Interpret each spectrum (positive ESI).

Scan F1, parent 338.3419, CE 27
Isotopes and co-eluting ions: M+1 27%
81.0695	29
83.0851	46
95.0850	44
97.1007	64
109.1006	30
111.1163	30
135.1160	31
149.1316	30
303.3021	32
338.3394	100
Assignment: Likely formula C22H43NO ([M+H]+, ion C22H44NO+). Elutes at 9.4 min.
Peaks:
  81.0695 = C6H9+
  83.0851 = C6H11+
  95.0850 = C7H11+
  97.1007 = C7H13+
  109.1006 = C8H13+
  111.1163 = C8H15+
  135.1160 = C10H15+
  149.1316 = C11H17+
  303.3021 = C22H39+ (H2O + NH3 lost)
  338.3394 = C22H44NO+ precursor

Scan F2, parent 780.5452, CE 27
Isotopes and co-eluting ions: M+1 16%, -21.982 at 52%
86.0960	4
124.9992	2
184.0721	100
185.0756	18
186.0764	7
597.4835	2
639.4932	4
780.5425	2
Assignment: Likely the lipid PC 36:6 (C44H76NO8P, [M+H]+). What was isolated is the M+2 isotope of that ion. Elutes at 9.4 min.

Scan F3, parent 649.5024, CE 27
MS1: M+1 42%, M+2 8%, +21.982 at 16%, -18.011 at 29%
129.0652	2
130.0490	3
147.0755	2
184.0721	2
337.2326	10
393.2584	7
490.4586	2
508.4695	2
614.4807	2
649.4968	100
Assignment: Ion formula probably C37H70NaO7+. Elutes at 9.5 min.
Peaks:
  184.0721 = C9H12O4+•
  337.2326 = C18H34NaO4+
  393.2584 = C21H38NaO5+
  649.4968 = C37H70NaO7+ precursor

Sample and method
Source: Helicoverpa armigera
Instrument: Thermo Fusion Tribrid Orbitrap
Study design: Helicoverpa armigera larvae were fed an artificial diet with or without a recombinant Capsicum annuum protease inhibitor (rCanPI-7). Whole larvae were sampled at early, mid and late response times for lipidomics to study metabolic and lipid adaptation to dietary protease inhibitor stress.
This injection: medium: artificial diet; material: whole larvae; time: mid response (12-24 h); method: positive mode; treatment: artificial diet (control)
Study: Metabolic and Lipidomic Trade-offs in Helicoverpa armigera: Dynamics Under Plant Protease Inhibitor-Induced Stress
